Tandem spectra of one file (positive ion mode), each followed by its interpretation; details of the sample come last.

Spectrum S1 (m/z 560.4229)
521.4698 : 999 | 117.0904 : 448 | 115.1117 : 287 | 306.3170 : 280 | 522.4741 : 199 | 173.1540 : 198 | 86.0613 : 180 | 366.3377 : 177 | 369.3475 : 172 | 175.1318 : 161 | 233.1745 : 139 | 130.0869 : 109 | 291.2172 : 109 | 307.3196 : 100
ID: Low-mass fragments fit 173.1540 C10H21O2+, 130.0869 C6H12NO2+. Retention time: 8.6 min.

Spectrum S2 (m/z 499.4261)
160.0759 : 999 <C10H10NO+> | 499.4256 : 365 <C32H55N2O2+ precursor> | 98.9876 : 131 | 109.0989 : 91 | 173.0853 : 86 | 267.1730 : 77 <C19H23O+> | 340.3761 : 68 | 185.0677 : 67 | 177.1034 : 65 | 161.0702 : 58 <C9H9N2O+> | 379.1808 : 58 | 496.5645 : 58 | 125.1376 : 56 | 95.0845 : 54 <C7H11+>
ID: [M+H]+ of C32H54N2O2; probably N-behenoyl-5-hydroxytryptamide, CCCCCCCCCCCCCCCCCCCCCC(=O)NCCc1c[nH]c2ccc(O)cc12 or a near isomer. Confidence 0.75. Retention time: 8.6 min.
Structure candidates for C32H54N2O2 [M+H]+, most likely first: N-behenoyl-5-hydroxytryptamide, CCCCCCCCCCCCCCCCCCCCCC(=O)NCCc1c[nH]c2ccc(O)cc12, p=0.43; CCCCCCCCCCCCCCCCCCCCCC(=O)NCCc1c[nH]c2cc(O)ccc12 (in silico), p=0.04; other, p=0.53

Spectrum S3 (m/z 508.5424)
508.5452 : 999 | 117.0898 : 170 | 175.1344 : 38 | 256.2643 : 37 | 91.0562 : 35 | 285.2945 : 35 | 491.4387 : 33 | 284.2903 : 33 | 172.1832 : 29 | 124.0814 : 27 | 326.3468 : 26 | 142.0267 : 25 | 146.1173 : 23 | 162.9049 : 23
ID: Tentative composition C34H70NO+. A better scan would help confirm this. Retention time: 8.6 min.

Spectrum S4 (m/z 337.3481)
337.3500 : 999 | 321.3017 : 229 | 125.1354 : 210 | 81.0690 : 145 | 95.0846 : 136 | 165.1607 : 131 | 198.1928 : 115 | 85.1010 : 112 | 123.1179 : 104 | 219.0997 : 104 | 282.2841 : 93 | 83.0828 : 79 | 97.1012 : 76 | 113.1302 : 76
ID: Low-mass fragments fit 97.1012 C7H13+, 95.0846 C7H11+, 85.1010 C6H13+, 81.0690 C6H9+. Retention time: 8.6 min.

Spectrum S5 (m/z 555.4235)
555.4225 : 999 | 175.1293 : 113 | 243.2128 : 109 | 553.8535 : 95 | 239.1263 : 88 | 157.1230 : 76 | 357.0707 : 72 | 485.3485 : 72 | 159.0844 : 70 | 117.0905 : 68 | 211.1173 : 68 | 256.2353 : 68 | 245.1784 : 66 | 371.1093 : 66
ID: Ion formula C30H60NaO7+; adduct and structure open. A better scan would help confirm this. Retention time: 8.7 min.

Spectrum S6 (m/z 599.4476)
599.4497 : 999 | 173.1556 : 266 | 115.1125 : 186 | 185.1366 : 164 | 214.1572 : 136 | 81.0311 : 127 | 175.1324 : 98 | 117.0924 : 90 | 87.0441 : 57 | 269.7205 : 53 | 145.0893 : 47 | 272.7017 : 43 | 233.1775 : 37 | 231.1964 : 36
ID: Tentative composition C32H64NaO8+. A better scan would help confirm this. Retention time: 8.7 min.

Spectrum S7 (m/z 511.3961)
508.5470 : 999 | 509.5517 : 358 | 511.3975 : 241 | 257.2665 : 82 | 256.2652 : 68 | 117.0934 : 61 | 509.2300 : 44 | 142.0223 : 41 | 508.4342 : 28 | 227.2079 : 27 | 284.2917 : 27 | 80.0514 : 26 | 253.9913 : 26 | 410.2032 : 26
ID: Tentative composition C28H56NaO6+. A better scan would help confirm this. Much of the strong signal is not assigned to this ion. Retention time: 8.7 min.

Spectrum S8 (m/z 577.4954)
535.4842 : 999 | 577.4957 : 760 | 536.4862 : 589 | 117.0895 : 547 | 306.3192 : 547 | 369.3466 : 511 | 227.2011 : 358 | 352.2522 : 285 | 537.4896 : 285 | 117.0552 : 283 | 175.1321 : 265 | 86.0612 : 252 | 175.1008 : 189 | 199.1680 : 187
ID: Precursor loses C2H2O to 535.4842. Low-mass fragments fit 117.0552 C5H9O3+. Retention time: 8.7 min.

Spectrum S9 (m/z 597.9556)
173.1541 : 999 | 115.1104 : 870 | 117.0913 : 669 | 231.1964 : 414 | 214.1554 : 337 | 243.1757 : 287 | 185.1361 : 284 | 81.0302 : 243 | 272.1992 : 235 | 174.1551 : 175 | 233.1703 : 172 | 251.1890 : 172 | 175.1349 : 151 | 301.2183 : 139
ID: Low-mass fragments fit 173.1541 C10H21O2+, 117.0913 C6H13O2+. Retention time: 8.7 min.

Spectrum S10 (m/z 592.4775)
117.0923 : 999 | 175.1325 : 982 <C9H19O3+> | 173.1535 : 816 <C10H21O2+> | 115.1112 : 704 <C7H15O+> | 233.1734 : 261 <C12H25O4+> | 227.2014 : 221 <C14H27O2+> | 199.1708 : 186 | 589.4791 : 185 | 115.0744 : 177 <C6H11O2+> | 334.2388 : 175 | 549.5012 : 163 | 352.2497 : 160 | 310.3143 : 145 | 101.0961 : 139 <C6H13O+>
ID: Tentative composition C32H66NO8+. A better scan would help confirm this. Confidence 0.78. Retention time: 8.7 min.

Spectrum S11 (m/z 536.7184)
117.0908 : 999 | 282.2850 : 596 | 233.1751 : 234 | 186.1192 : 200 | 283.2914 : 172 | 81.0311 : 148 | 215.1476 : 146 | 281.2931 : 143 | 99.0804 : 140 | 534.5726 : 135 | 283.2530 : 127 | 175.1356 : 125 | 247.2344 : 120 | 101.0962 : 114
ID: Low-mass fragments fit 101.0962 C6H13O+. Retention time: 8.8 min.

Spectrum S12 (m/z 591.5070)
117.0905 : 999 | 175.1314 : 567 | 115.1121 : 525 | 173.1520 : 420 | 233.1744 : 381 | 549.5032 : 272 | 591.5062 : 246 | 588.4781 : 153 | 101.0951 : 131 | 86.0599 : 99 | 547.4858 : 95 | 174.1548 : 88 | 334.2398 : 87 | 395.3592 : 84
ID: Low-mass fragments fit 115.1121 C7H15O+, 86.0599 C4H8NO+. Retention time: 8.8 min.

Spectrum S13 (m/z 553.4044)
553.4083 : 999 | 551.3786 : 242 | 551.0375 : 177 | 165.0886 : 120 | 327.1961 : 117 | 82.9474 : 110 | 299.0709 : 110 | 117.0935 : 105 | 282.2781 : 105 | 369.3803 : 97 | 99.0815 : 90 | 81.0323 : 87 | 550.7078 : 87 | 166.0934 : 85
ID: No confident match or formula. Retention time: 8.8 min.

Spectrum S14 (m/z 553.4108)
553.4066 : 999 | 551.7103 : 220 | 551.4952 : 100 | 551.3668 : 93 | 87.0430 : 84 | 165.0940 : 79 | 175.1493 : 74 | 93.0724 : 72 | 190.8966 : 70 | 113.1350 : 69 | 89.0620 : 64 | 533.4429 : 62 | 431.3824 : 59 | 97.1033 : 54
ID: Tentative composition C30H58NaO7+. Another ion of the same compound would help confirm this. Retention time: 8.8 min.

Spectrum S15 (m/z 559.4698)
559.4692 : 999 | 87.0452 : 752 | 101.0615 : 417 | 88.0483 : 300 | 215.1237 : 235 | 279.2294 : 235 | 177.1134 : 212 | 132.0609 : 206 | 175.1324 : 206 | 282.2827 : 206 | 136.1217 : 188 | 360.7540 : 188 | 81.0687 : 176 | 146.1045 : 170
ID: Tentative composition C36H63O4+. A better scan would help confirm this. Retention time: 8.8 min.

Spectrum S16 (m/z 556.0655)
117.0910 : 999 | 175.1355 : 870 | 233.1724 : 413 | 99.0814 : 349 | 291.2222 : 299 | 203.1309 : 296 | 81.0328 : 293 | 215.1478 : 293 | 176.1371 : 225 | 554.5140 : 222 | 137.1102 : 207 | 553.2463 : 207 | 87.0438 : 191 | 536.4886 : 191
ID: Low-mass fragments fit 87.0438 C4H7O2+. Retention time: 8.9 min.

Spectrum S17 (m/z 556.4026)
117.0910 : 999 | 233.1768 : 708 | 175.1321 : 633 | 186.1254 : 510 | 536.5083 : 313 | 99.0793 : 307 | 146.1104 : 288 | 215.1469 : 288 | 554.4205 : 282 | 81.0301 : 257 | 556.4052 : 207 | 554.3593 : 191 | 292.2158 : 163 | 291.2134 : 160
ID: Low-mass fragments fit 117.0910 C6H13O2+. Retention time: 8.9 min.

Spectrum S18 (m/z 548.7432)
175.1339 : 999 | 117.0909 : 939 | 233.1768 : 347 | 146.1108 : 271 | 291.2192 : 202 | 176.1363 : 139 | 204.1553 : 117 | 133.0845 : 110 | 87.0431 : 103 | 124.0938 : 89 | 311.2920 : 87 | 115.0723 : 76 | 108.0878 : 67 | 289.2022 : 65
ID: Low-mass fragments fit 87.0431 C4H7O2+. Retention time: 9.0 min.

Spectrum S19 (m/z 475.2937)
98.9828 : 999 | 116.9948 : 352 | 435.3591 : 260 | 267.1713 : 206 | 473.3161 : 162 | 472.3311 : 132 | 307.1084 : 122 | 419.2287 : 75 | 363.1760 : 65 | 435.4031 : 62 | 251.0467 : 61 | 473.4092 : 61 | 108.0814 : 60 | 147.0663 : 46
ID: Tentative composition C28H44O4P+. A better scan would help confirm this. Retention time: 9.0 min.

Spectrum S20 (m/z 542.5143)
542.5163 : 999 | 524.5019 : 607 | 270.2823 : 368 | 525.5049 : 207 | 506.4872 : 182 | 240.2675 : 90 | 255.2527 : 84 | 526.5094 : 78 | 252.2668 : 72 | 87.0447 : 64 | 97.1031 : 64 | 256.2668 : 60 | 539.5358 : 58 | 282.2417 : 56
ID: Ion formula C33H68NO4+; adduct and structure open. A better scan would help confirm this. Retention time: 9.1 min.

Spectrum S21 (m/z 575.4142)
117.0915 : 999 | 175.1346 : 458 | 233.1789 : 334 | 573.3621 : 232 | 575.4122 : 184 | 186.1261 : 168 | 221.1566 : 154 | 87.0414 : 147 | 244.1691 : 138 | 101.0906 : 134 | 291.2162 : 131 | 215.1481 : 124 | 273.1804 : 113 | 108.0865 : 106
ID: Low-mass fragments fit 117.0915 C6H13O2+. Retention time: 9.1 min.

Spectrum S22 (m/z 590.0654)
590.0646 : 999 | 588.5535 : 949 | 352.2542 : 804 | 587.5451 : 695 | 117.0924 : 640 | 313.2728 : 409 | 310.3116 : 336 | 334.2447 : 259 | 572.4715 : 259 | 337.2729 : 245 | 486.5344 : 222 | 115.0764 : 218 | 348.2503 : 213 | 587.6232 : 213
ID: Reads as inorganic or metal-containing ion. A better scan would help confirm this. Confidence 0.78. Retention time: 9.1 min.

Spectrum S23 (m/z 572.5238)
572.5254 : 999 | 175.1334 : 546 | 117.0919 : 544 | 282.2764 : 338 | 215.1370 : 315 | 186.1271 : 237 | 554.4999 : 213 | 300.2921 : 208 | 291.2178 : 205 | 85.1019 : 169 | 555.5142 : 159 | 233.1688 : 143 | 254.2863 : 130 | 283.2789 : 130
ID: Ion formula C34H70NO5+; adduct and structure open. A better scan would help confirm this. Retention time: 9.2 min.

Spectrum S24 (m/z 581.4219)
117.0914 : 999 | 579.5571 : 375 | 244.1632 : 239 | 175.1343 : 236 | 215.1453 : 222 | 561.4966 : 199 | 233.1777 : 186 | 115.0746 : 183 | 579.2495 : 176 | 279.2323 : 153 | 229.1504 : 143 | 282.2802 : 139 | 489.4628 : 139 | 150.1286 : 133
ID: Low-mass fragments fit 117.0914 C6H13O2+. Retention time: 9.2 min.

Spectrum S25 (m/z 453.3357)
453.3321 : 999 <C30H45O3+ precursor> | 187.0377 : 476 <C11H7O3+> | 98.9833 : 95 | 205.0582 : 36 | 451.2121 : 35 | 148.0588 : 21 | 188.0419 : 21 | 310.3093 : 21 | 117.0888 : 20 | 157.1208 : 20 | 286.0600 : 19 | 451.2520 : 19 | 241.0945 : 18 | 337.2155 : 17
ID: Ion formula C30H45O3+; adduct and structure open. A better scan would help confirm this. Confidence 0.92. Retention time: 9.2 min.

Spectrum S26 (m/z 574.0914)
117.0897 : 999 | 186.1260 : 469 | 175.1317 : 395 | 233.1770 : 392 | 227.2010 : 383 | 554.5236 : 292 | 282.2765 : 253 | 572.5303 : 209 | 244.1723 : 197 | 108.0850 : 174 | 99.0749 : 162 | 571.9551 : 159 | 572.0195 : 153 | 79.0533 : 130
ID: Low-mass fragments fit 79.0533 C6H7+. Retention time: 9.2 min.

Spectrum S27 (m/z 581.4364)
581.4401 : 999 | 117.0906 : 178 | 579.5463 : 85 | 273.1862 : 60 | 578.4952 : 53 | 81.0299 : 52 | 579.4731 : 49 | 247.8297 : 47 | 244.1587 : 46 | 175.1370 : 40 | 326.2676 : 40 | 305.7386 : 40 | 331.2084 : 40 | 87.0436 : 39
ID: Tentative composition C32H62NaO7+. A better scan would help confirm this. Retention time: 9.2 min.

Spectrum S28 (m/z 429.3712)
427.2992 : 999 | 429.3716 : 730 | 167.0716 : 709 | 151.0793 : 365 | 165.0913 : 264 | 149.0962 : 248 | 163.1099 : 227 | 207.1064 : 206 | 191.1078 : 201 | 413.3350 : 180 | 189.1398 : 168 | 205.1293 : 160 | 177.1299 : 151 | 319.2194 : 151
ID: Ion formula C29H49O2+; adduct and structure open. A better scan would help confirm this. Much of the strong signal is not assigned to this ion. Retention time: 9.3 min.

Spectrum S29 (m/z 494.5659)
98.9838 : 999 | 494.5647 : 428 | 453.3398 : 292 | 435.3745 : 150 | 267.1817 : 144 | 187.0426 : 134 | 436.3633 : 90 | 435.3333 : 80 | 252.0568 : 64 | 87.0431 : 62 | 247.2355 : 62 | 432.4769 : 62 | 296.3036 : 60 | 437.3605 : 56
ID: Tentative composition C34H72N+. A better scan would help confirm this. Much of the strong signal is not assigned to this ion. Retention time: 9.3 min.

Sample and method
Species: Homo sapiens
MS platform: maXis
Study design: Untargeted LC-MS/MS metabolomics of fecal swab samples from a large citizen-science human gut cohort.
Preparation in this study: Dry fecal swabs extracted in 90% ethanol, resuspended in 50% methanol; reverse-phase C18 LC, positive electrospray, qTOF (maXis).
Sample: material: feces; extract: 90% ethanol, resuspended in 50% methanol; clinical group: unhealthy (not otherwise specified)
Dataset: AmericanGut3K dataset
Tags: Fecal
